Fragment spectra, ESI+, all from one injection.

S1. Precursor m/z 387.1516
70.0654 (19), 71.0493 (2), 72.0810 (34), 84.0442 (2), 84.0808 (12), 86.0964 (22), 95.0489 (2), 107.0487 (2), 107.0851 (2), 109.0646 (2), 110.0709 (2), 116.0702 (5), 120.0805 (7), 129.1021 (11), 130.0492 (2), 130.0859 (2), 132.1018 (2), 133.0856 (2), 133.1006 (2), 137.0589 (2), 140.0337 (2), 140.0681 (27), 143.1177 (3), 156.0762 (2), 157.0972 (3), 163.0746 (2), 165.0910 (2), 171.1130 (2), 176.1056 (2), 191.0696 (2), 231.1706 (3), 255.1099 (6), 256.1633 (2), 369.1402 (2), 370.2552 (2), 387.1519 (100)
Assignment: Precursor loses C5H8O4 to 255.1099. Small ions: 140.0337 C6H6NO3+, 133.1006 C10H13+, 130.0492 C5H8NO3+, 120.0805 C8H10N+, 116.0702 C5H10NO2+, 110.0709 C5H8N3+, 107.0851 C8H11+, 86.0964 C5H12N+, 84.0808 C5H10N+, 84.0442 C4H6NO+, 72.0810 C4H10N+, 71.0493 C4H7O+, 70.0654 C4H8N+. Commonly read as 120.0805 (phenylalanine immonium), 86.0964 (leucine or isoleucine immonium), 84.0808 (lysine or pipecolate immonium), though other structures fit. Candidate ion formulas, none certain: C15H23N4O8+ 0.14. Eluted at 139 s.

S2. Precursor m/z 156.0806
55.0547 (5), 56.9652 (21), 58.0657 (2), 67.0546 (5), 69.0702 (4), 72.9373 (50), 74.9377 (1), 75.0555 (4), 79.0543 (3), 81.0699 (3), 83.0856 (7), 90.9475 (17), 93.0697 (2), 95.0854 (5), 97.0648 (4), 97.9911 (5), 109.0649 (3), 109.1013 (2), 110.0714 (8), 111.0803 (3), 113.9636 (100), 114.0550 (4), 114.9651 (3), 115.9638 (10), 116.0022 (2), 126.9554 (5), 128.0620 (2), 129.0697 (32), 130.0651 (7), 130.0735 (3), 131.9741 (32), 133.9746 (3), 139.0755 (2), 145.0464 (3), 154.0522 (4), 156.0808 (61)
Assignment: Best ion formula, uncertain: C11H10N+. May be an in-source fragment. Much of the strong signal is not assigned to this ion. Eluted at 140 s.

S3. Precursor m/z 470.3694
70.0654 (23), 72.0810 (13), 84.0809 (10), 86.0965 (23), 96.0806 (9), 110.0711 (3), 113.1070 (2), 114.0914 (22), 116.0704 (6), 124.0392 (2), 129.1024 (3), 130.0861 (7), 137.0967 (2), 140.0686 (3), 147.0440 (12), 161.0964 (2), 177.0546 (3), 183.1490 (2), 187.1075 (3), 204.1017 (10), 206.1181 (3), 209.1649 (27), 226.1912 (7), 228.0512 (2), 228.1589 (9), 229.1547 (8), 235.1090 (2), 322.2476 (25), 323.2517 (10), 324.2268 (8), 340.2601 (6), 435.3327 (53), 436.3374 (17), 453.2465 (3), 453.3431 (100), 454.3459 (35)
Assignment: Likely formula C24H44N4O4 ([M+NH4]+, ion C24H48N5O4+). Confidence 0.72. Eluted at 143 s.
Assigned peaks: 453.3431 C24H45N4O4+ (loss of NH3) | 435.3327 C24H43N4O3+ (loss of H2O + NH3) | 340.2601 C18H34N3O3+ (loss of C6H14N2O) | 324.2268 C17H30N3O3+ (loss of C7H18N2O) | 322.2476 C18H32N3O2+ (loss of C6H16N2O2) | 229.1547 C11H21N2O3+ | 228.1589 C12H22NO3+ | 226.1912 C12H24N3O+ | 209.1649 C12H21N2O+ | 204.1017 C12H14NO2+ | 147.0440 C9H7O2+ | 130.0861 C6H12NO2+ | 116.0704 C5H10NO2+ | 114.0914 C6H12NO+ | 96.0806 C6H10N+ | 86.0965 C5H12N+ | 84.0809 C5H10N+ | 72.0810 C4H10N+ | 70.0654 C4H8N+
Candidates for C24H44N4O4 [M+NH4]+, with the chance of each: O=C1CCCCCNC(=O)CCCCCNC(=O)CCCCCNC(=O)CCCCCN1: 34% | CC(C)CC1NC(=O)C(CC(C)C)NC(=O)C(CC(C)C)NC(=O)C(CC(C)C)NC1=O: 6% | none of these: 60%

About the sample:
Species: Mus musculus
Instrument: Q Exactive
Study design: Male C57BL/6N mice were exposed to five days of sleep disruption followed by recovery sleep, and fecal metabolomes were compared with control mice at baseline and at days 2 and 4 of recovery. The study asks whether sleep disruption changes the fecal metabolome and microbiome.
Sample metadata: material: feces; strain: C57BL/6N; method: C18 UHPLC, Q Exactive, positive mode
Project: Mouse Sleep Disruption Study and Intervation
